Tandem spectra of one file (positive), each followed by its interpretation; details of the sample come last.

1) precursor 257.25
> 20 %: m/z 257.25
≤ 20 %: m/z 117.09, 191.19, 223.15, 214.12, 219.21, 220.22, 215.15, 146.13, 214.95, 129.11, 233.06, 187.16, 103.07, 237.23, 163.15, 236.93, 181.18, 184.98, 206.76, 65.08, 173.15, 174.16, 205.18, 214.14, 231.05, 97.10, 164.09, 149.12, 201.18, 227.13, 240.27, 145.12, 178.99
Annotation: Ion formula probably C16H33O2+. tR 8.8 min.

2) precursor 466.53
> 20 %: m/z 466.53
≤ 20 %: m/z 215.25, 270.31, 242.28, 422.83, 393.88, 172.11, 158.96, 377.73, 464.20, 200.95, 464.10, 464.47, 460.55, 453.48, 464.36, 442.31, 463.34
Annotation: Ion formula probably C32H68N+. A better scan would help confirm this. tR 9.6 min.

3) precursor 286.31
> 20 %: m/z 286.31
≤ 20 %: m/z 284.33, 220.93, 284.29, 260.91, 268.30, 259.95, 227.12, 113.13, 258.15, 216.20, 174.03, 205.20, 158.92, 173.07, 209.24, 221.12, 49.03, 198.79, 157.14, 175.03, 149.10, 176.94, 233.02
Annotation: The ion is C18H40NO+. A better scan would help confirm this. tR 7.1 min.

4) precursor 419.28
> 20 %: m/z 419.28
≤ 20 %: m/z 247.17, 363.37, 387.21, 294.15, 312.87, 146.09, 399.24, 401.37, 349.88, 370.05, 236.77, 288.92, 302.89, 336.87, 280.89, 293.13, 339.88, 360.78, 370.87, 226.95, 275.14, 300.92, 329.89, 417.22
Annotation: Ion formula probably C23H40NaO5+. Another ion of the same compound would help confirm this. tR 6.6 min.

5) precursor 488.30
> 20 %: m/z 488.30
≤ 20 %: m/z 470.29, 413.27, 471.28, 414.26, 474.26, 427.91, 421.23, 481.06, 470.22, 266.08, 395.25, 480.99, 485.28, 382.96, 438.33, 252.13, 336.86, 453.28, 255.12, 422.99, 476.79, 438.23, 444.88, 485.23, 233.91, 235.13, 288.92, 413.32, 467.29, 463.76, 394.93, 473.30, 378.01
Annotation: Ion formula probably C26H43NNaO6+. tR 3.0 min.

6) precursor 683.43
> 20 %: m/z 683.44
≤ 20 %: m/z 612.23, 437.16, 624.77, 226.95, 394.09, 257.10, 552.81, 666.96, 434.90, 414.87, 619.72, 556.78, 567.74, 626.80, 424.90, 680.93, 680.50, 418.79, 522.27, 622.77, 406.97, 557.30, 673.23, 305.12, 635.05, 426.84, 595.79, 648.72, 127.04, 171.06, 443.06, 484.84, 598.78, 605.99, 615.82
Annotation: Ion formula probably C35H64NaO11+. Another ion of the same compound would help confirm this. tR 6.3 min.

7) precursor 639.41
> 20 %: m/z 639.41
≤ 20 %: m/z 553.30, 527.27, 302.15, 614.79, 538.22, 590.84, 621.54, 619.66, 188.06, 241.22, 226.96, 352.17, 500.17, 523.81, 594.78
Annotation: Ion formula probably C33H60NaO10+. Another ion of the same compound would help confirm this. tR 6.3 min.

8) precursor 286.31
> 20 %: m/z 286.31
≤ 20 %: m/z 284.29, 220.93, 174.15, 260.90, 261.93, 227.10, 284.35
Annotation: Ion formula probably C18H40NO+. A better scan would help confirm this. tR 8.2 min.

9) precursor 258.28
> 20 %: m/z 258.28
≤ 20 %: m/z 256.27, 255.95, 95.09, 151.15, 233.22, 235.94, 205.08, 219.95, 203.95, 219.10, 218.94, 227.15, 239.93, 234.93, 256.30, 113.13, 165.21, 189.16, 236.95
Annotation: Ion formula probably C16H36NO+. A better scan would help confirm this. tR 5.5 min.

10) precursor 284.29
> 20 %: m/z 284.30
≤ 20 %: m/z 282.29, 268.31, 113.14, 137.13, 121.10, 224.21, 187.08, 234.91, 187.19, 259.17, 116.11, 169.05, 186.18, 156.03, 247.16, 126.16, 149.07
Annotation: Ion formula probably C18H38NO+. tR 9.0 min.

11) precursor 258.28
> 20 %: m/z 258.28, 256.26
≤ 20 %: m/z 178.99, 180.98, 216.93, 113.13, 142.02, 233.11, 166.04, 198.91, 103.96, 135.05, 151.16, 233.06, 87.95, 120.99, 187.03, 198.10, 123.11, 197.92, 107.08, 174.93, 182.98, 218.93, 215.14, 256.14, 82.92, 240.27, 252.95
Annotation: Ion formula probably C16H36NO+. tR 7.2 min.

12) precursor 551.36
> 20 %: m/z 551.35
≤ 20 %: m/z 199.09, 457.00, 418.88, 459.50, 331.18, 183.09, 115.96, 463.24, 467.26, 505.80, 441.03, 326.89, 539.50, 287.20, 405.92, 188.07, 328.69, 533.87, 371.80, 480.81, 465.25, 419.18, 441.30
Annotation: Ion formula probably C29H52NaO8+. Another ion of the same compound would help confirm this. tR 6.4 min.

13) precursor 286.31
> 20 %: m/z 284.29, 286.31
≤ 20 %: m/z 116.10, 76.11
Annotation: Ion formula probably C18H40NO+. A better scan would help confirm this. tR 8.9 min.

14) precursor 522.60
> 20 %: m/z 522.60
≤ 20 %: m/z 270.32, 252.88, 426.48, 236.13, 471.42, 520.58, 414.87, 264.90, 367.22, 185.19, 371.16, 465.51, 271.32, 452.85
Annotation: Ion formula probably C36H76N+. A better scan would help confirm this. tR 9.5 min.

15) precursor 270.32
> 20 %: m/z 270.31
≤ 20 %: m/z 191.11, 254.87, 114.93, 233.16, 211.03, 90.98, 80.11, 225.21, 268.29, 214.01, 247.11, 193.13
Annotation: Ion formula probably C18H40N+. tR 6.7 min.

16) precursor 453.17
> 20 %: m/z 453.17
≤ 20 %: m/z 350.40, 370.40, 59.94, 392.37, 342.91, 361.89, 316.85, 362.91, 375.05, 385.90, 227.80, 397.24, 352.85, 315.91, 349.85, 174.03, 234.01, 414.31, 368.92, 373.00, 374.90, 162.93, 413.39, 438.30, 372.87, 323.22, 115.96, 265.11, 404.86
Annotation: Ion formula probably C24H30KO6+. Another ion of the same compound would help confirm this. tR 3.8 min.

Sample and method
Organism or sample type: Cyanobacteria
MS platform: maXis
Preparation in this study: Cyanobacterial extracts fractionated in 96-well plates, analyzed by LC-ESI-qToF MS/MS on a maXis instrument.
Run details: method: LC-ESI-qToF MS/MS, maXis
Dataset: Cyanobacteria
